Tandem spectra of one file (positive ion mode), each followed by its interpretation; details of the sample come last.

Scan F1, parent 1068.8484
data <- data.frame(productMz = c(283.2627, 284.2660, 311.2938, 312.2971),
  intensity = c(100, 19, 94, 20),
  ion = c("C18H35O2+", NA, "C20H39O2+", NA))
Interpretation: [M+NH4]+ of C58H114O15; probably CCCCCCCCCCCCCCCCCC(=O)OCCOCCOCCOCCOCCOCCOCCOCCOCCOCCOCCOCCOC(=O)CCCCCCCCCCCCCCC or a near isomer. (p = 0.74). Retention time: 7.3 min.
Candidates for C58H114O15 [M+NH4]+, with the chance of each: 0.74 CCCCCCCCCCCCCCCCCC(=O)OCCOCCOCCOCCOCCOCCOCCOCCOCCOCCOCCOCCOC(=O)CCCCCCCCCCCCCCC | 0.26 other

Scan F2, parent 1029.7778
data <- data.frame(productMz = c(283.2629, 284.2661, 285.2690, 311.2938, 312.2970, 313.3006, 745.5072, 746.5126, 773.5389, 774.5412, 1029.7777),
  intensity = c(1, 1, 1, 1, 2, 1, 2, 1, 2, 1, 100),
  ion = c("C18H35O2+", NA, NA, "C20H39O2+", NA, NA, "C38H74NaO12+", NA, "C40H78NaO12+", NA, "precursor"))
Interpretation: Tentatively CCCCCCCCCCCCCCCCCC(=O)OCCOCCOCCOCCOCCOCCOCCOCCOCCOCCOCCOC(=O)CCCCCCCCCCCCCCC or a related isomer (C56H110O14, [M+Na]+). (p = 0.67). Retention time: 7.5 min.
Candidates for C56H110O14 [M+Na]+, with the chance of each: 0.67 CCCCCCCCCCCCCCCCCC(=O)OCCOCCOCCOCCOCCOCCOCCOCCOCCOCCOCCOC(=O)CCCCCCCCCCCCCCC | 0.33 other

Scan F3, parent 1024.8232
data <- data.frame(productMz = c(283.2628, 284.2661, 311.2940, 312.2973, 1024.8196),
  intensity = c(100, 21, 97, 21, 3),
  ion = c("C18H35O2+", NA, "C20H39O2+", NA, "precursor"))
Interpretation: Best ion formula, uncertain: C56H114NO14+. (p = 0.61). Retention time: 7.4 min.
Candidates for C56H110O14 [M+NH4]+, with the chance of each: 0.53 CCCCCCCCCCCCCCCCCC(=O)OCCOCCOCCOCCOCCOCCOCCOCCOCCOCCOCCOC(=O)CCCCCCCCCCCCCCC | 0.47 other

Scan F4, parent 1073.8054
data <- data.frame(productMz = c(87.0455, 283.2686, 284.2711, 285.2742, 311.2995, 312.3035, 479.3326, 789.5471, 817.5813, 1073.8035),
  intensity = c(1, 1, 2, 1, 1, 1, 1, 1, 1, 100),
  ion = c("C4H7O2+", NA, NA, NA, NA, NA, NA, NA, NA, "precursor"))
Interpretation: Tentatively CCCCCCCCCCCCCCCCCC(=O)OCCOCCOCCOCCOCCOCCOCCOCCOCCOCCOCCOCCOC(=O)CCCCCCCCCCCCCCC or a related isomer (C58H114O15, [M+Na]+). A better scan would help confirm this. (p = 0.58). Retention time: 7.6 min.
Candidates for C58H114O15 [M+Na]+, with the chance of each: 0.58 CCCCCCCCCCCCCCCCCC(=O)OCCOCCOCCOCCOCCOCCOCCOCCOCCOCCOCCOCCOC(=O)CCCCCCCCCCCCCCC | 0.42 other

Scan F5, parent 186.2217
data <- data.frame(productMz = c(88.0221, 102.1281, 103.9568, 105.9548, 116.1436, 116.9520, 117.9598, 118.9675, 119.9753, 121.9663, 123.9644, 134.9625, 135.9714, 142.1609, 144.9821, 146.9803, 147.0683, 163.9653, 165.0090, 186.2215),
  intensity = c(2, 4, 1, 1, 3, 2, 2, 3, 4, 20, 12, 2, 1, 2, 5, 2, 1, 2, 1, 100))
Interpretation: Best ion formula, uncertain: C12H28N+. May be an in-source fragment. Retention time: 7.4 min.

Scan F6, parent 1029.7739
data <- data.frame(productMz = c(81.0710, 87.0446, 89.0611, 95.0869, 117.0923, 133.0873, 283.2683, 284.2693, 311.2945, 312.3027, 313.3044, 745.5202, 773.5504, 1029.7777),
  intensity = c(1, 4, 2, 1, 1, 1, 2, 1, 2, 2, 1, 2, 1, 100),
  ion = c("C6H9+", "C4H7O2+", NA, "C7H11+", "C6H13O2+", NA, NA, NA, "C20H39O2+", NA, NA, NA, NA, "precursor"))
Interpretation: Tentatively CCCCCCCCCCCCCCCCCC(=O)OCCOCCOCCOCCOCCOCCOCCOCCOCCOCCOCCOC(=O)CCCCCCCCCCCCCCC or a related isomer (C56H110O14, [M+Na]+). A better scan would help confirm this. (p = 0.59). Retention time: 7.4 min.
Candidates for C56H110O14 [M+Na]+, with the chance of each: 0.59 CCCCCCCCCCCCCCCCCC(=O)OCCOCCOCCOCCOCCOCCOCCOCCOCCOCCOCCOC(=O)CCCCCCCCCCCCCCC | 0.41 other

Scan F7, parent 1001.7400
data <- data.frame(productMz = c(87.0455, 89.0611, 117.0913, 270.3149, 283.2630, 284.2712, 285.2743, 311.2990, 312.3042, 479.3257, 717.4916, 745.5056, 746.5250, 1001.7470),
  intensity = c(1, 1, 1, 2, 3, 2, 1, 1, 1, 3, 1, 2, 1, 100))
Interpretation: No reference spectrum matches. No formula scored well. Fragments with one fitting formula: 89.0611 C4H9O2+, 87.0455 C4H7O2+. Possible markers: 89.0611 (polyethylene glycol unit). Retention time: 7.4 min.

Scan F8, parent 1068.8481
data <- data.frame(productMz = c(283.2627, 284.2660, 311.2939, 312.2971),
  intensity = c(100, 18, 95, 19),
  ion = c("C18H35O2+", NA, "C20H39O2+", NA))
Interpretation: [M+NH4]+ of C58H114O15; probably CCCCCCCCCCCCCCCCCC(=O)OCCOCCOCCOCCOCCOCCOCCOCCOCCOCCOCCOCCOC(=O)CCCCCCCCCCCCCCC or a near isomer. (p = 0.74). Retention time: 7.5 min.
Candidates for C58H114O15 [M+NH4]+, with the chance of each: 0.74 CCCCCCCCCCCCCCCCCC(=O)OCCOCCOCCOCCOCCOCCOCCOCCOCCOCCOCCOCCOC(=O)CCCCCCCCCCCCCCC | 0.26 other

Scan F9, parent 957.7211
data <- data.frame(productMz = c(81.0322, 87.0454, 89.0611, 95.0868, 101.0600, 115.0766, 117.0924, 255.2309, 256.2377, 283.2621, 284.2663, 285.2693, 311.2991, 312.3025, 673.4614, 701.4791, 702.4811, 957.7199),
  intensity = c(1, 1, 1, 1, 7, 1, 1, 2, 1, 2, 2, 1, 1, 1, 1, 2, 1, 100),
  ion = c("C3H6NaO+", "C4H7O2+", NA, "C7H11+", "C5H9O2+", "C6H11O2+", "C6H13O2+", "C16H31O2+", NA, "C18H35O2+", NA, NA, NA, NA, NA, "C36H70NaO11+", NA, "precursor"))
Interpretation: Likely formula C52H102O13 ([M+Na]+, ion C52H102NaO13+). Likely class: Glycerolipids. This ion alone may not settle the call. (p = 0.75). Retention time: 7.5 min.

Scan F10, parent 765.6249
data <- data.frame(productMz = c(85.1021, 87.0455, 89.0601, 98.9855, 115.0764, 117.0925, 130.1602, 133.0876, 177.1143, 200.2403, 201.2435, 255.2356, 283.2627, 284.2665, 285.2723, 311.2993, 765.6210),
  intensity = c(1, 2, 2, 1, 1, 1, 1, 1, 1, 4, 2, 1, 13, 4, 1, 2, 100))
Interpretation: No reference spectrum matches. No formula scored well. Fragments with one fitting formula: 117.0925 C6H13O2+, 89.0601 C4H9O2+, 87.0455 C4H7O2+, 85.1021 C6H13+. Retention time: 7.3 min.

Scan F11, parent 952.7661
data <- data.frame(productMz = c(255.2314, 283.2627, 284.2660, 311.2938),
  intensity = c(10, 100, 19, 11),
  ion = c("C16H31O2+", "C18H35O2+", NA, "C20H39O2+"))
Interpretation: Likely formula C52H102O13 ([M+NH4]+, ion C52H106NO13+). Likely class: Glycerolipids. (p = 0.80). Retention time: 7.5 min.
Candidates for C52H102O13 [M+NH4]+, with the chance of each: 0.45 CCCCCCCCCCCCCCCC(=O)OCCOCCOCCOCCOCCOCCOCCOCCOCCOCCOC(=O)CCCCCCCCCCCCCCC | 0.06 CCCCCCCCCCCCCCCCCC(=O)OCCOCCOCCOCCOCCOCCOCCOCCOCCOCCOC(=O)CCCCCCCCCCCCC (in silico) | 0.49 other

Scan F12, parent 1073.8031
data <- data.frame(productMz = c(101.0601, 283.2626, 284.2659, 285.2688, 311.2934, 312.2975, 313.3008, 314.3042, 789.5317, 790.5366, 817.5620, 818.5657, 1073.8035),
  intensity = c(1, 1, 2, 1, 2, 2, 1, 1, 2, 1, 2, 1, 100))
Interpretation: Best ion formula, uncertain: C58H114NaO15+. Retention time: 7.4 min.

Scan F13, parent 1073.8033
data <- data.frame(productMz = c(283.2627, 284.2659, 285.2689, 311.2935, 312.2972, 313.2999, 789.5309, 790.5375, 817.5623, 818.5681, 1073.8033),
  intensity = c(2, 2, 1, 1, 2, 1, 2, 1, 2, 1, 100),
  ion = c("C18H35O2+", NA, NA, "C20H39O2+", NA, NA, "C40H78NaO13+", NA, "C42H82NaO13+", NA, "precursor"))
Interpretation: Best ion formula, uncertain: C58H114NaO15+. (p = 0.75). Retention time: 7.5 min.

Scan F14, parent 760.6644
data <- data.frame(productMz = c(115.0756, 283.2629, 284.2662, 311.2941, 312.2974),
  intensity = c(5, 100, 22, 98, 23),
  ion = c("C6H11O2+", "C18H35O2+", NA, "C20H39O2+", NA))
Interpretation: [M+NH4]+ of C44H86O8; probably CCCCCCCCCCCCCCCCCC(=O)OCCOCCOCCOCCOCCOC(=O)CCCCCCCCCCCCCCC or a near isomer. Likely class: Glycerolipids. (p = 0.78). Retention time: 7.5 min.
Candidates for C44H86O8 [M+NH4]+, with the chance of each: 0.78 CCCCCCCCCCCCCCCCCC(=O)OCCOCCOCCOCCOCCOC(=O)CCCCCCCCCCCCCCC | 0.22 other

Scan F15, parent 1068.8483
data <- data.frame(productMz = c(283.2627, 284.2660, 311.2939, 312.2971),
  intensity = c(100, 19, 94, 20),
  ion = c("C18H35O2+", NA, "C20H39O2+", NA))
Interpretation: [M+NH4]+ of C58H114O15; probably CCCCCCCCCCCCCCCCCC(=O)OCCOCCOCCOCCOCCOCCOCCOCCOCCOCCOCCOCCOC(=O)CCCCCCCCCCCCCCC or a near isomer. (p = 0.74). Retention time: 7.4 min.
Candidates for C58H114O15 [M+NH4]+, with the chance of each: 0.74 CCCCCCCCCCCCCCCCCC(=O)OCCOCCOCCOCCOCCOCCOCCOCCOCCOCCOCCOCCOC(=O)CCCCCCCCCCCCCCC | 0.26 other

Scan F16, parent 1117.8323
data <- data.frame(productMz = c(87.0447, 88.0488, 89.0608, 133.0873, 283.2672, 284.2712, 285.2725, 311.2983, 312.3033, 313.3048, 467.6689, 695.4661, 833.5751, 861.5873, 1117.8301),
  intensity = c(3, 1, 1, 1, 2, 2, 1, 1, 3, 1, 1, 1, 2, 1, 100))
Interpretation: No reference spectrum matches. No formula scored well. Fragments with one fitting formula: 89.0608 C4H9O2+, 87.0447 C4H7O2+. Possible markers: 89.0608 (polyethylene glycol unit). Retention time: 7.3 min.

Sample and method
Species: Homo sapiens
MS platform: Q Exactive
Preparation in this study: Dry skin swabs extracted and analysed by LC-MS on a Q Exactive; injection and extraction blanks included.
Clinical group: post rupture
Material: skin swab, left hip (dry swab)
Time: 6 days since placement
Data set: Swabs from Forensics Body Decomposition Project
Tags: Corpse, Swab, Decomposition
Accession: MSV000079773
